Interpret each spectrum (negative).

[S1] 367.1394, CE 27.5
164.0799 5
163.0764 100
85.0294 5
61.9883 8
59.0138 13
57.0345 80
Tentative composition C18H23O8-. (p = 0.80).
Peaks:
57.0345 = C3H5O-
59.0138 = C2H3O2-
85.0294 = C4H5O2-
163.0764 = C10H11O2-

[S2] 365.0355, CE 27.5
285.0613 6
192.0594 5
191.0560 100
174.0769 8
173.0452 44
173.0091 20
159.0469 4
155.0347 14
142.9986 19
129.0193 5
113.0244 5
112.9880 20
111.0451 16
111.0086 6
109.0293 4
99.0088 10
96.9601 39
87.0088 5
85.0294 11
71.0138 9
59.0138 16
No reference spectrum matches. No formula scored well. Low-mass fragments fit 142.9986 C5H3O5-, 111.0451 C6H7O2-, 111.0086 C5H3O3-, 99.0088 C4H3O3-, 85.0294 C4H5O2-, 71.0138 C3H3O2-, 59.0138 C2H3O2-.

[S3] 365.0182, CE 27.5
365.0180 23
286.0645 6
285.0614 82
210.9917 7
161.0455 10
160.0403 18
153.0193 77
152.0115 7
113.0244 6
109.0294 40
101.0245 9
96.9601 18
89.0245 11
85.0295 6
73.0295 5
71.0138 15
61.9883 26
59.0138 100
Tentative composition C12H13O11S-. (p = 0.81).
Peaks:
59.0138 = C2H3O2-
71.0138 = C3H3O2-
73.0295 = C3H5O2-
85.0295 = C4H5O2-
89.0245 = C3H5O3-
96.9601 = HO4S-
101.0245 = C4H5O3-
109.0294 = C6H5O2-
113.0244 = C5H5O3-
153.0193 = C7H5O4-
161.0455 = C6H9O5-
210.9917 = C5H7O7S-
285.0614 = C12H13O8-
365.0180 = precursor

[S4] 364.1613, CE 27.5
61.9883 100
Tentative composition C15H26NO9-. (p = 0.87).

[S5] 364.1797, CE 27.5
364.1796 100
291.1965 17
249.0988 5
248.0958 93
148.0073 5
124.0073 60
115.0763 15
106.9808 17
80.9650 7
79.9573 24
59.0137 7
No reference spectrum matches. Candidate ion formulas, none certain: C16H30NO6S-, score 0.88. Top candidate: [M-H]- of C16H31NO6S. Under C16H30NO6S-: peaks explained: 248.0958 C10H18NO4S-, 148.0073 C4H6NO3S-, 124.0073 C2H6NO3S-, 115.0763 C6H11O2-, 106.9808 C2H3O3S-, 80.9650 HO3S-, 59.0137 C2H3O2-.

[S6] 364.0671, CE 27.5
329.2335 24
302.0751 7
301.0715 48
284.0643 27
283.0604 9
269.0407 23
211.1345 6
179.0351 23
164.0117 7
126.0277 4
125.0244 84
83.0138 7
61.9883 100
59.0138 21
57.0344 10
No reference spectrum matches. No formula scored well. Low-mass fragments fit 125.0244 C6H5O3-, 83.0138 C4H3O2-, 59.0138 C2H3O2-, 57.0344 C3H5O-.

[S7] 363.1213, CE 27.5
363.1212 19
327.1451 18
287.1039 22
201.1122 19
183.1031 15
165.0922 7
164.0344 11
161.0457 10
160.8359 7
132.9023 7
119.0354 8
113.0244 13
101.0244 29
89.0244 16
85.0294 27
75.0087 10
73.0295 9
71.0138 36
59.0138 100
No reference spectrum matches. No formula scored well. Mass differences fit HCl to 327.1451. Low-mass fragments fit 161.0457 C6H9O5-, 119.0354 C4H7O4-, 113.0244 C5H5O3-, 101.0244 C4H5O3-, 89.0244 C3H5O3-, 85.0294 C4H5O2-, 75.0087 C2H3O3-, 73.0295 C3H5O2-, 71.0138 C3H3O2-, 59.0138 C2H3O2-. Commonly read as 89.0244 (lactate), though other structures fit.

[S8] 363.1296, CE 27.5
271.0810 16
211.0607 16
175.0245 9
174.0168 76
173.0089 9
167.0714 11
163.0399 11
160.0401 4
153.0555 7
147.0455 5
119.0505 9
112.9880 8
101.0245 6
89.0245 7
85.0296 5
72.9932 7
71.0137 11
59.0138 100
C15H23O10-; most likely C15H24O10 as [M-H]-. No structure assigned. (p = 0.83).
Peaks:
59.0138 = C2H3O2-
71.0137 = C3H3O2-
72.9932 = C2HO3-
85.0296 = C4H5O2-
89.0245 = C3H5O3-
101.0245 = C4H5O3-
112.9880 = C4HO4-
119.0505 = C8H7O-
147.0455 = C9H7O2-
153.0555 = C8H9O3-
163.0399 = C9H7O3-
167.0714 = C9H11O3-
173.0089 = C6H5O6-
174.0168 = C6H6O6-•
175.0245 = C6H7O6-
211.0607 = C10H11O5-

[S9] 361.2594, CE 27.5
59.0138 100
Tentative composition C19H37O6-. (p = 0.87).
Peaks:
59.0138 = C2H3O2-

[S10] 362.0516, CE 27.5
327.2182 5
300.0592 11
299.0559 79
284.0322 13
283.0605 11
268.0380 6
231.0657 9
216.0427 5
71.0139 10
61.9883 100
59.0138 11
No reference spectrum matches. Candidate ion formulas, none certain: C16H12NO9-, score 0.88. Under C16H12NO9-: fragment formulas: 71.0139 C3H3O2-, 59.0138 C2H3O2-.

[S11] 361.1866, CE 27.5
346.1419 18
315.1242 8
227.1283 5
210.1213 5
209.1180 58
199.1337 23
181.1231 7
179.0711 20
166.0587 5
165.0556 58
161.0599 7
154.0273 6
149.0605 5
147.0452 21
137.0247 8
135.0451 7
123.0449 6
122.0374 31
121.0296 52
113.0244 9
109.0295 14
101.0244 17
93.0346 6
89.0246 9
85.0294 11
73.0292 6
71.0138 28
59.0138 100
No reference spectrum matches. No formula scored well. Mass differences fit C6H10O5 to 199.1337. Low-mass fragments fit 113.0244 C5H5O3-, 109.0295 C6H5O2-, 101.0244 C4H5O3-, 93.0346 C6H5O-, 89.0246 C3H5O3-, 85.0294 C4H5O2-, 73.0292 C3H5O2-, 71.0138 C3H3O2-, 59.0138 C2H3O2-.

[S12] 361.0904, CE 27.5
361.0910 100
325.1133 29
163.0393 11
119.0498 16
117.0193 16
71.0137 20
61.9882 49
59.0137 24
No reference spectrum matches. No formula scored well. Mass differences fit HCl to 325.1133. Low-mass fragments fit 71.0137 C3H3O2-, 59.0137 C2H3O2-.

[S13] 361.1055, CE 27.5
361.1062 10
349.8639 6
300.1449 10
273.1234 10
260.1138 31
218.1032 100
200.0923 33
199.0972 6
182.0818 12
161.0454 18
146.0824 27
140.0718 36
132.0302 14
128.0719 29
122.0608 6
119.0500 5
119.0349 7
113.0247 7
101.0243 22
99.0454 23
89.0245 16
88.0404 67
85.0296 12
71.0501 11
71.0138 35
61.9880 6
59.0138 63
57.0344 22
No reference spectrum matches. No formula scored well. Low-mass fragments fit 146.0824 C6H12NO3-, 140.0718 C7H10NO2-, 128.0719 C6H10NO2-, 113.0247 C5H5O3-, 101.0243 C4H5O3-, 99.0454 C5H7O2-, 89.0245 C3H5O3-, 88.0404 C3H6NO2-, 85.0296 C4H5O2-, 71.0501 C4H7O-, 71.0138 C3H3O2-, 59.0138 C2H3O2-, 57.0344 C3H5O-. Commonly read as 89.0245 (lactate), though other structures fit.

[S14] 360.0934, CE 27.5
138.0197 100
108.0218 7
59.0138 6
Tentatively p-Nitrophenyl-alpha-galactopyranoside, O=[N+]([O-])c1ccc(OC2OC(CO)C(O)C(O)C2O)cc1 or a related isomer (C12H15NO8, [M+CH3COO]-). (p = 0.52).
Chance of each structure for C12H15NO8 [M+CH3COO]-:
p-Nitrophenyl-alpha-galactopyranoside, O=[N+]([O-])c1ccc(OC2OC(CO)C(O)C(O)C2O)cc1: 0.52
O=[N+]([O-])c1ccccc1OC1OC(CO)C(O)C(O)C1O: 0.24
something else: 0.24
Peaks:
59.0138 = C2H3O2-
138.0197 = C6H4NO3-

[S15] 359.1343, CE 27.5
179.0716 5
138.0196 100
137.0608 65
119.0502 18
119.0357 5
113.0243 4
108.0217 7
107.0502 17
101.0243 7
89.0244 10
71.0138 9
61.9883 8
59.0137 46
C16H23O9-; most likely C14H20O7 as [M+CH3COO]-. No structure assigned. (p = 0.82).
Chance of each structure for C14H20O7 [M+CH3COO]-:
OCCc1ccccc1OC1OC(CO)C(O)C(O)C1O (in silico): 0.13
something else: 0.87
Peaks:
59.0137 = C2H3O2-
71.0138 = C3H3O2-
89.0244 = C3H5O3-
101.0243 = C4H5O3-
107.0502 = C7H7O-
113.0243 = C5H5O3-
119.0357 = C4H7O4-
119.0502 = C8H7O-
137.0608 = C8H9O2-
179.0716 = C10H11O3-

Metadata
Organism listed for the study: Robinia pseudoacacia
MS platform: Q Exactive
Dataset: Reference metabolome of Robinia pseudoacacia, several tissues, redundant spectra removed
